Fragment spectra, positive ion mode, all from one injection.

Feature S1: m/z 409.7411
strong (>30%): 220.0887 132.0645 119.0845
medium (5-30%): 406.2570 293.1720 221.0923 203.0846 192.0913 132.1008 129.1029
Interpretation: Low-mass fragments fit 132.0645 C5H10NO3+. Formula: undetermined. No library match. Eluted at 9.5 min.

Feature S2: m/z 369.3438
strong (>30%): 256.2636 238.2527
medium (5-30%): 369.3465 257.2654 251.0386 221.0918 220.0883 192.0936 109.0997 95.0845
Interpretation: Ranked ion formulas (unconfirmed): C22H45N2O2+ (62% of fragment height). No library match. Eluted at 9.5 min.

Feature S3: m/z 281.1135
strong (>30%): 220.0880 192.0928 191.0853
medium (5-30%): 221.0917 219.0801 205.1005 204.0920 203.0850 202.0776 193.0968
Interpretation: The ion is C18H17O3+. Class: Dihydrofurans. This scan alone may not settle the call. Eluted at 9.6 min.
Peaks:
- 191.0853 C15H11+ loss of C3H6O3
- 203.0850 C16H11+ loss of C2H6O3
- 205.1005 C16H13+ loss of C2H4O3
- 219.0801 C16H11O+ loss of C2H6O2

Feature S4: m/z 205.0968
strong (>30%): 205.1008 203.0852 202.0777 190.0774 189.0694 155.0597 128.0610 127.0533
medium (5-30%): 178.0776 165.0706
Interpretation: Ion formula probably C16H13+. Eluted at 9.6 min.

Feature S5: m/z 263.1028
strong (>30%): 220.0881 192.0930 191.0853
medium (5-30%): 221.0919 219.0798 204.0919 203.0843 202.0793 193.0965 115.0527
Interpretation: Mass differences fit C2H4O2 to 203.0843. Ranked ion formulas (unconfirmed): C16H16NaO2+ (92% of fragment height). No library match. Eluted at 9.6 min.

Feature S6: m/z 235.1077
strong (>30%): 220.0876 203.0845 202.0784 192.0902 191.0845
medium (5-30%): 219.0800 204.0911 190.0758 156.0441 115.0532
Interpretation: Ion formula probably C17H15O+. This scan alone may not settle the call. Eluted at 9.6 min.
Peaks:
- 115.0532 C9H7+ loss of C8H8O
- 191.0845 C15H11+ loss of C2H4O
- 203.0845 C16H11+ loss of CH4O
- 219.0800 C16H11O+ loss of CH4

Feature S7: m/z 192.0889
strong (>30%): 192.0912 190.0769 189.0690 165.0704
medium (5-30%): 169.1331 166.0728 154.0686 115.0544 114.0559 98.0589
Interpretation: Low-mass fragments fit 114.0559 C5H8NO2+. Formula: undetermined. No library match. Eluted at 9.6 min.

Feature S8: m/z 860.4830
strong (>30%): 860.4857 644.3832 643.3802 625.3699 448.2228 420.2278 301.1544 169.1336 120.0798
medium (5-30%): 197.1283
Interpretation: [M+H]+ of C46H65N7O9; a weak lead is xentrivalpeptide A, CC(C)C(NC(=O)Cc1ccccc1)C(=O)NC1C(=O)NC(Cc2ccccc2)C(=O)N2CCCC2C(=O)NC(C(C)C)C(=O)NC(C(C)C)C(=O)NC(C(C)C)C(=O)OC1C or something close to it. Class: Peptidomimetics. Eluted at 9.6 min.
Ranked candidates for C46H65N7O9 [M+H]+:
- 0.25 xentrivalpeptide A, CC(C)C(NC(=O)Cc1ccccc1)C(=O)NC1C(=O)NC(Cc2ccccc2)C(=O)N2CCCC2C(=O)NC(C(C)C)C(=O)NC(C(C)C)C(=O)NC(C(C)C)C(=O)OC1C
- 0.75 something else
Peaks:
- 120.0798 C8H10N+
- 169.1336 C9H17N2O+
- 197.1283 C10H17N2O2+
- 860.4857 precursor

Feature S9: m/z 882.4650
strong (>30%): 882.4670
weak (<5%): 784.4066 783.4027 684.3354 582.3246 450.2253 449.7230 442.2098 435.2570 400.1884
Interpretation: [M+Na]+ of C46H65N7O9; a weak lead is xentrivalpeptide A, CC(C)C(NC(=O)Cc1ccccc1)C(=O)NC1C(=O)NC(Cc2ccccc2)C(=O)N2CCCC2C(=O)NC(C(C)C)C(=O)NC(C(C)C)C(=O)NC(C(C)C)C(=O)OC1C or something close to it. Class: Peptidomimetics. This ion alone may not settle the call. Eluted at 9.7 min.

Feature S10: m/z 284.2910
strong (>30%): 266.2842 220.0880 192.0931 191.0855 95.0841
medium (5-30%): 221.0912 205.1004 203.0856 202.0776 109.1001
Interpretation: Ion formula probably C18H38NO+. This scan alone may not settle the call. Much of the strong signal is not assigned to this ion. Eluted at 9.7 min.

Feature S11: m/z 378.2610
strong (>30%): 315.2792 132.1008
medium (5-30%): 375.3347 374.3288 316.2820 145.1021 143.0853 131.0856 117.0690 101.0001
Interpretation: Ion C22H36NO4+, likely [M+H]+ of C22H35NO4; structure open. Class: Carboxylic acids and derivatives. This scan alone may not settle the call. Eluted at 9.8 min.
Peaks:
- 117.0690 C9H9+
- 131.0856 C10H11+
- 132.1008 C6H14NO2+
- 143.0853 C11H11+
- 145.1021 C11H13+

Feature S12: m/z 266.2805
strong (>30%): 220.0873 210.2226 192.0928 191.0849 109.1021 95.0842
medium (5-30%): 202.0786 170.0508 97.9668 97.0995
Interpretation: Low-mass fragments fit 97.0995 C7H13+. Formula: undetermined. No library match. Eluted at 9.8 min.

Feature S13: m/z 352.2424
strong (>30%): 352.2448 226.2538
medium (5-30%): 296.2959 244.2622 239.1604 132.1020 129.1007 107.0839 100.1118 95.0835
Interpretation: Ion formula probably C18H35NNaO4+. This ion alone may not settle the call. Eluted at 9.8 min.
Peaks:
- 100.1118 C6H14N+
- 132.1020 C6H14NO2+
- 226.2538 C15H32N+ loss of C3H3NaO4
- 244.2622 C15H34NO+ loss of C3HNaO3
- 352.2448 precursor

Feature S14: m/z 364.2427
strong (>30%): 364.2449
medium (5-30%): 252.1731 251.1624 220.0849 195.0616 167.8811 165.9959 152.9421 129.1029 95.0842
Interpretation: Ion formula probably C19H35NNaO4+. This ion alone may not settle the call. Eluted at 9.8 min.

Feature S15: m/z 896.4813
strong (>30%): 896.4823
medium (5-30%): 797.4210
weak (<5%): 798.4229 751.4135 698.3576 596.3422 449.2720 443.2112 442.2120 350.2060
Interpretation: Ion formula probably C47H67N7NaO9+. Eluted at 9.9 min.
Ranked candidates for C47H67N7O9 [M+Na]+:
- 0.45 Xentrivalpeptide N, CCC(C)C1NC(=O)C(C(C)C)NC(=O)C2CCCN2C(=O)C(Cc2ccccc2)NC(=O)C(NC(=O)C(NC(=O)Cc2ccccc2)C(C)C)C(C)OC(=O)C(C(C)C)NC1=O
- 0.55 something else

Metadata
Source: Photorhabdus or Xenorhabdus
Instrument: impact
Preparation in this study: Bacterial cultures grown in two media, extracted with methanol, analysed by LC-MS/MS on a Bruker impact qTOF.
Method: Bruker impact qTOF LC-MS/MS
Extract: methanol
Material: bacterial culture extract
Title: PhotoXeno Thai screen
Tags: Thailand, Bacteria, Xenorhabdus, Photorhabdus
